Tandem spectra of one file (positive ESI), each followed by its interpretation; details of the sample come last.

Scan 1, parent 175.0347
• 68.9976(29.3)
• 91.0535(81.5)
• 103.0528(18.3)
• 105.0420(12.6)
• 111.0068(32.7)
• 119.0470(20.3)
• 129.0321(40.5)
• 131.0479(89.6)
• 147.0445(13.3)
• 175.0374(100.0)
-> Not annotated. RT 0.3 min.

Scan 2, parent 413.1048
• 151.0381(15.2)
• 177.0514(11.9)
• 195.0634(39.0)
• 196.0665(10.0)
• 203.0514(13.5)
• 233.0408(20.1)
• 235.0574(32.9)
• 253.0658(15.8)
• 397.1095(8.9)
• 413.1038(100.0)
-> Formula candidates: C17H18N4NaO7+ (score 0.09, explains 100%). Mass differences fit C6H12O6 to 233.0408. RT 0.4 min.

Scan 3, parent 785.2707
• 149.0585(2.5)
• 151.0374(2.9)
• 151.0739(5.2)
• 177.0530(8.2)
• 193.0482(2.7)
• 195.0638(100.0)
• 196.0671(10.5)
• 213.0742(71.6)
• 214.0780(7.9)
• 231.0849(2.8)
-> Ion C32H49O22+, likely [2M+H]+ of C16H24O11; structure open. This ion alone may not settle the call. RT 0.4 min.
Peaks:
151.0739 = C9H11O2+
177.0530 = C10H9O3+
195.0638 = C10H11O4+
213.0742 = C10H13O5+

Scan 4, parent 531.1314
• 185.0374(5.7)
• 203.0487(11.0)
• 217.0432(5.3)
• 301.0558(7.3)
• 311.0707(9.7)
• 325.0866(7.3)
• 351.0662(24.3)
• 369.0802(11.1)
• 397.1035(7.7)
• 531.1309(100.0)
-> Formula candidates: C20H28NaO15+ (score 0.11, explains 100%). Mass differences fit C6H10O5 to 369.0802, C6H12O6 to 351.0662. RT 0.6 min.

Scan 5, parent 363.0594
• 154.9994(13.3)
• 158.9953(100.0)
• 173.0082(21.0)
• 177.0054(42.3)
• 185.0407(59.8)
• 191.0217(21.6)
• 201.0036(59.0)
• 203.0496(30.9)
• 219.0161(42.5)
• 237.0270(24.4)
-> Formula candidates: C11H15N4O8S+ (score 0.10, explains 100%). RT 0.7 min.

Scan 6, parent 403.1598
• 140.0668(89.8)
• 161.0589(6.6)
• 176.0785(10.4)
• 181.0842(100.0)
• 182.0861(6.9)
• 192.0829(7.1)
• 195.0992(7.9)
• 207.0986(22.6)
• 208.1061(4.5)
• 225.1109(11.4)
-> Best ion formula, uncertain: C18H27O10+. RT 1.8 min.
Peaks:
161.0589 = C10H9O2+
181.0842 = C10H13O3+
195.0992 = C11H15O3+
207.0986 = C12H15O3+ (loss of C6H12O7)
225.1109 = C12H17O4+ (loss of C6H10O6)

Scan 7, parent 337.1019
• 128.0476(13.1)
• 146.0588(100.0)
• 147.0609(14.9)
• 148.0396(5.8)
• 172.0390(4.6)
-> Composition C18H18NaO5+; not identified further. This ion alone may not settle the call. RT 1.9 min.

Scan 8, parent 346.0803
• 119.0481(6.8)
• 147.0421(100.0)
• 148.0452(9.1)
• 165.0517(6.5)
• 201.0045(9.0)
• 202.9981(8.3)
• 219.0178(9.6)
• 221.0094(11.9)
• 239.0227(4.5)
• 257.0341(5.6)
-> Unknown. RT 2.1 min.

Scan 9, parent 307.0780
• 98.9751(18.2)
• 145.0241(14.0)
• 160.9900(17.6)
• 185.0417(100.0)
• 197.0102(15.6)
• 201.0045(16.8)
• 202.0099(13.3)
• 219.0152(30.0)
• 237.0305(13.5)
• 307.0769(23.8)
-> Ion C13H16NaO7+, likely [M+Na]+ of C13H16O7; structure open. RT 2.3 min.

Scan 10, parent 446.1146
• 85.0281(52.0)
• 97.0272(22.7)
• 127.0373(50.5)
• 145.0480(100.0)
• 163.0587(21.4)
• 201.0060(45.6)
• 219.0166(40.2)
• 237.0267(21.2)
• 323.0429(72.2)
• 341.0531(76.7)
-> Formula candidates: C15H28NO10S2+ (score 0.18, explains 100%). Small ions: 85.0281 C4H5O2+. RT 2.3 min.

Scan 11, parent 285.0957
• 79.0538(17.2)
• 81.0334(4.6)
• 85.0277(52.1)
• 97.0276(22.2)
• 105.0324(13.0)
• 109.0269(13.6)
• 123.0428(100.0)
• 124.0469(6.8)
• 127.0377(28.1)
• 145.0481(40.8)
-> Likely Benzoyl-beta-D-glucoside, O=C(OC1OC(CO)C(O)C(O)C1O)c1ccccc1 or a close isomer (C13H16O7, [M+H]+). Likely class: Organooxygen compounds. RT 2.3 min.
Peaks:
79.0538 = C6H7+
81.0334 = C5H5O+
85.0277 = C4H5O2+
97.0276 = C5H5O2+ (loss of C8H12O5)
105.0324 = C7H5O+ (loss of C6H12O6)
109.0269 = C6H5O2+ (loss of C7H12O5)
123.0428 = C7H7O2+ (loss of C6H10O5)
127.0377 = C6H7O3+ (loss of C7H10O4)
145.0481 = C6H9O4+ (loss of C7H8O3)
Chance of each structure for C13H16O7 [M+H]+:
Benzoyl-beta-D-glucoside, O=C(OC1OC(CO)C(O)C(O)C1O)c1ccccc1, p=0.75
other, p=0.25

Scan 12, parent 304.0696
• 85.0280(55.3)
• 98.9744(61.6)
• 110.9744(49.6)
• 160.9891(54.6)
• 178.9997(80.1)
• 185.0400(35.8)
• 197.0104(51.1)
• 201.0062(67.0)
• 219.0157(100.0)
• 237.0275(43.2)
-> Likely metal adduct ion. RT 2.3 min.

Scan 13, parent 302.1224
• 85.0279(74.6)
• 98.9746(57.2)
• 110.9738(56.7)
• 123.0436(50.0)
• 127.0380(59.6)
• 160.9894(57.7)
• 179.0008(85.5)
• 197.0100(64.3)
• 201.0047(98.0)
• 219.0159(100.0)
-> Best ion formula, uncertain: C13H20NO7+. This ion alone may not settle the call. Much of the strong signal is not assigned to this ion. RT 2.4 min.

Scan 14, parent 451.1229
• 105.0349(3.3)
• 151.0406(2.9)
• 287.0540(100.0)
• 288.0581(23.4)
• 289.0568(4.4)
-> Best ion formula, uncertain: C19H24NaO11+. This ion alone may not settle the call. RT 2.7 min.

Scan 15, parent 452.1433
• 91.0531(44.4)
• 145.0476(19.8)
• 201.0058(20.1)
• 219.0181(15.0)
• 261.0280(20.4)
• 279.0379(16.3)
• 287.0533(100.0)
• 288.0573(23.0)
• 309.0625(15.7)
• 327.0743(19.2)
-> Formula candidates: C23H22N3O7+ (score 0.16, explains 97%). RT 2.7 min.

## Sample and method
Source given for the study: food metagenome
Instrument: maXis
Study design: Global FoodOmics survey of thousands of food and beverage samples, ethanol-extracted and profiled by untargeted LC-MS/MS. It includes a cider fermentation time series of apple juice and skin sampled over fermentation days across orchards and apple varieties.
Extract: ethanol-water
Method: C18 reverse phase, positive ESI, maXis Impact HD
Material: food
Title: GFOP - Food - Plate1-26;28
Tags: Food, Global FoodOmics, GFOP, Beverage
